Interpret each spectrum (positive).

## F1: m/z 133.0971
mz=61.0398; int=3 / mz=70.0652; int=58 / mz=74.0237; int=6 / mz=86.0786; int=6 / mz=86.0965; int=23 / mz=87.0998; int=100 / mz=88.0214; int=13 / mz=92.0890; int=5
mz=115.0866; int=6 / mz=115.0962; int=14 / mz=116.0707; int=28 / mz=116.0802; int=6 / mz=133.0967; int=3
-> The ion is C5H13N2O2+. Retention 14.4 min.

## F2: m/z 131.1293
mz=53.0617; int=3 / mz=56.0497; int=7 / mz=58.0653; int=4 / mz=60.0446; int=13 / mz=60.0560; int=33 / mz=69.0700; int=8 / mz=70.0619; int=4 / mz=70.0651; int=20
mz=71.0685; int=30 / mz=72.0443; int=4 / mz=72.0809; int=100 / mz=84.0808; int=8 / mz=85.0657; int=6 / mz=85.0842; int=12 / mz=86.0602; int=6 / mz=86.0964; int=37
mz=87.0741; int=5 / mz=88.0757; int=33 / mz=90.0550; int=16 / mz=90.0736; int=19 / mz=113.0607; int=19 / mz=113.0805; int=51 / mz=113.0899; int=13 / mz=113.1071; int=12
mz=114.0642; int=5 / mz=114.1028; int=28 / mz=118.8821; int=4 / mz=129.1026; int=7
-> Likely Agmatine, N=C(N)NCCCCN (C5H14N4, [M+H]+). Retention 14.5 min.

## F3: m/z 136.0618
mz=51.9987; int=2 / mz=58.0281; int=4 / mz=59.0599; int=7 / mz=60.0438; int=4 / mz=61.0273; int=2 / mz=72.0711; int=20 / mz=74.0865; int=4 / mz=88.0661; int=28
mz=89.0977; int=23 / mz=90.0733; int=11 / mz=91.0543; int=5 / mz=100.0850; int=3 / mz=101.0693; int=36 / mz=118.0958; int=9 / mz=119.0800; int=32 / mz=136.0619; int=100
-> Tentative composition C5H6N5+. Retention 14.5 min.

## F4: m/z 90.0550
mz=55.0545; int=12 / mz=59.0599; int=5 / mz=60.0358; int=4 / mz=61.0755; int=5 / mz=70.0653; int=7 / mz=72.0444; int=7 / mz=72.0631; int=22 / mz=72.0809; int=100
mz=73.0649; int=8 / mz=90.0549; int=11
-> The ion is C3H8NO2+. Some main peaks are unassigned, so the spectrum may be mixed. Retention 14.5 min.

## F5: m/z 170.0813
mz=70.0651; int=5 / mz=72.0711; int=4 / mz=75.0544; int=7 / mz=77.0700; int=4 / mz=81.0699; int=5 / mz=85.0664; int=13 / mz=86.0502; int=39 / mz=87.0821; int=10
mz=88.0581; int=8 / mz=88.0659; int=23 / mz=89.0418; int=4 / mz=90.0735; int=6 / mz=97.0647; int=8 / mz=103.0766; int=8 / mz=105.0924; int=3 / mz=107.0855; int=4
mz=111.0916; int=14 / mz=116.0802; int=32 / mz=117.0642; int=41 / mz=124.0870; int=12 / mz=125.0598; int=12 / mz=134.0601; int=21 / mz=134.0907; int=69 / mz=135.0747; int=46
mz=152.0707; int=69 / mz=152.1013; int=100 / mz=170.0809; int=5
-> C8H12NO3+; most likely C8H11NO3 as [M+H]+. No structure assigned. Some main peaks are unassigned, so the spectrum may be mixed. Retention 14.6 min.

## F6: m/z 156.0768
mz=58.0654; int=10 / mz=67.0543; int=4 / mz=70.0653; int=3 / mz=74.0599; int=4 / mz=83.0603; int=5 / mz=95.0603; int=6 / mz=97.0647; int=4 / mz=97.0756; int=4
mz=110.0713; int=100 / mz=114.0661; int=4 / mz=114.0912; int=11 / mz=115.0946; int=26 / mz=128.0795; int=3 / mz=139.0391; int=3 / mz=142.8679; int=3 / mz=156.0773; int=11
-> Likely histidine, NC(Cc1c[nH]cn1)C(=O)O (C6H9N3O2, [M+H]+). Class: Carboxylic acids and derivatives. Retention 14.6 min.
Annotated peaks: m/z 156.0773 C6H10N3O2+ (precursor); m/z 114.0661 C4H8N3O+; m/z 110.0713 C5H8N3+ histidine immonium; m/z 95.0603 C5H7N2+; m/z 83.0603 C4H7N2+; m/z 74.0599 C3H8NO+; m/z 67.0543 C5H7+; m/z 58.0654 C3H8N+
Candidates for C6H9N3O2 [M+H]+, with the chance of each: histidine, NC(Cc1c[nH]cn1)C(=O)O 0.89; something else 0.11

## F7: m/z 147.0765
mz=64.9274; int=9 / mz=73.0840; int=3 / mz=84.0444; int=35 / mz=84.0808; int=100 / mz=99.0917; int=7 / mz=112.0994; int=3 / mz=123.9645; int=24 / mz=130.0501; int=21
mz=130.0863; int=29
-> The ion is C5H11N2O3+. Retention 14.6 min.

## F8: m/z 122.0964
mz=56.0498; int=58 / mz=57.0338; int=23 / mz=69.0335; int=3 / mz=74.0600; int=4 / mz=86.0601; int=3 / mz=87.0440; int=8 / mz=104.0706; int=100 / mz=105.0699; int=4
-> The ion is C8H12N+. Retention 14.6 min.

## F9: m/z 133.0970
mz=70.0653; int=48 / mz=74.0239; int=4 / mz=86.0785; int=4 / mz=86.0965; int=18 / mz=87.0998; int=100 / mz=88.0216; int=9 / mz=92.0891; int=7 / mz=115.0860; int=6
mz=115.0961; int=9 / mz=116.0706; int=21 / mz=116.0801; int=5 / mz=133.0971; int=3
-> The ion is C5H13N2O2+. Retention 14.6 min.

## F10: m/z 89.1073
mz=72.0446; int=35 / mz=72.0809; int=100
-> Tentatively Putrescine, NCCCCN or a related isomer (C4H12N2, [M+H]+). Retention 14.6 min.
Annotated peaks: m/z 72.0809 C4H10N+
Candidates for C4H12N2 [M+H]+, with the chance of each: Putrescine, NCCCCN 0.46; something else 0.54

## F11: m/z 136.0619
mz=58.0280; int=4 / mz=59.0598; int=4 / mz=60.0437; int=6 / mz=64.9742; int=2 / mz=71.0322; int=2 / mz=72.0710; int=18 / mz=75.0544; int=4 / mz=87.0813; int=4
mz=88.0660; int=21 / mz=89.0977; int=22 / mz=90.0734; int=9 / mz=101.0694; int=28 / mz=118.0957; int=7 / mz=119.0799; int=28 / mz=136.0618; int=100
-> Tentative composition C5H6N5+. Retention 14.7 min.

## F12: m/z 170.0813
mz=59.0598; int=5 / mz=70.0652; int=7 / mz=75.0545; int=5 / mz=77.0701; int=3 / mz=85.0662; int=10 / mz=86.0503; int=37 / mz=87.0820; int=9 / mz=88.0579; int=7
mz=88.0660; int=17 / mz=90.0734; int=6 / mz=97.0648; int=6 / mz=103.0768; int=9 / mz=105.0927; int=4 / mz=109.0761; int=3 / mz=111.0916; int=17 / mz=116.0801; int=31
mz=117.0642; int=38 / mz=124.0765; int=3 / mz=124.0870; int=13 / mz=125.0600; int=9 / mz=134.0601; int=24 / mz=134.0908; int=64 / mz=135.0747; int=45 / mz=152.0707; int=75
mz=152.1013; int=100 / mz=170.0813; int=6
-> C8H12NO3+; most likely C8H11NO3 as [M+H]+. No structure assigned. Some main peaks are unassigned, so the spectrum may be mixed. Retention 14.7 min.

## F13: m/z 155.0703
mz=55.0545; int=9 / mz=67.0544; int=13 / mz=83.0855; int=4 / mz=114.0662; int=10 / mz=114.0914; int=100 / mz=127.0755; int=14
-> Tentative composition C8H11O3+. This spectrum alone may not be enough to confirm it. Some main peaks are unassigned, so the spectrum may be mixed. Retention 14.8 min.

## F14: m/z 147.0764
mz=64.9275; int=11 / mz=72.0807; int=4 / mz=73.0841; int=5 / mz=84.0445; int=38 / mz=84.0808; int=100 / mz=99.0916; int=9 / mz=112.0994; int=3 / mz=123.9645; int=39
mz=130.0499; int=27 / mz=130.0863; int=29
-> The ion is C5H11N2O3+. Retention 14.8 min.

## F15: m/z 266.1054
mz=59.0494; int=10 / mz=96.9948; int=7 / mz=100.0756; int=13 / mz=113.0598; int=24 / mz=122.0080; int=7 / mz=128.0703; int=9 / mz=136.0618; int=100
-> Low-mass fragments fit 136.0618 C5H6N5+, 128.0703 C6H10NO2+, 113.0598 C6H9O2+, 100.0756 C5H10NO+, 59.0494 C3H7O+. Often a marker: 136.0618 (protonated adenine); isomers are possible. Formula: undetermined. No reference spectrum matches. Retention 14.8 min.

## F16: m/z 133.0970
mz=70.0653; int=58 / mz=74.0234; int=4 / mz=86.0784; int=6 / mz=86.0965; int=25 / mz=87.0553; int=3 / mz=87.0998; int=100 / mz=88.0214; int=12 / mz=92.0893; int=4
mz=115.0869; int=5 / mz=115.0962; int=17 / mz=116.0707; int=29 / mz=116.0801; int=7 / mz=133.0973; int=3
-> The ion is C5H13N2O2+. Retention 14.8 min.

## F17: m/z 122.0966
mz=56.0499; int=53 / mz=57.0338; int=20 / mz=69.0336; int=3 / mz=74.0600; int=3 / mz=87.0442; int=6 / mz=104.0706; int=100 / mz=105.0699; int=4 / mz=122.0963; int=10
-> The ion is C8H12N+. Retention 14.8 min.

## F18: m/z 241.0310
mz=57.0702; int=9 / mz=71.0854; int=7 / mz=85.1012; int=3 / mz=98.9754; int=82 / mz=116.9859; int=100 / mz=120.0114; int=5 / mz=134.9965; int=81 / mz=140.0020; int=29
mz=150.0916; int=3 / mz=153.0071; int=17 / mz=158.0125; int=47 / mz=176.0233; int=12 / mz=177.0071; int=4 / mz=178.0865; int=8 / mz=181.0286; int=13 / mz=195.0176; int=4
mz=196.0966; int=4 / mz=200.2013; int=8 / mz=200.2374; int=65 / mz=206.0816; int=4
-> The ion is C6H13N2O4S2+. Some main peaks are unassigned, so the spectrum may be mixed. Retention 14.9 min.

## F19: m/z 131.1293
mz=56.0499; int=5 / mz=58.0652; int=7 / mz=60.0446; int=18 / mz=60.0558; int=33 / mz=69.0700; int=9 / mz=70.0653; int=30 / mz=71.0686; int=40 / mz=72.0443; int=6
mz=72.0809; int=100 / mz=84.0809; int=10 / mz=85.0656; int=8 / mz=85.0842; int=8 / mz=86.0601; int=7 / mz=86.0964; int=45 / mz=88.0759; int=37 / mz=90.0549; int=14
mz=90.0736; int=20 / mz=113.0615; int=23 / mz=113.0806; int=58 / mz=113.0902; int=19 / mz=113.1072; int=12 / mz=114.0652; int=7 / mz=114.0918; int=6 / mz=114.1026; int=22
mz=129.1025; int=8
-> Likely Agmatine, N=C(N)NCCCCN (C5H14N4, [M+H]+). Retention 14.9 min.

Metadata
Organism: Mus musculus
MS platform: Q Exactive
Method: Q Exactive; 13C6-glucose labelling
Material: bone marrow-derived macrophages
Title: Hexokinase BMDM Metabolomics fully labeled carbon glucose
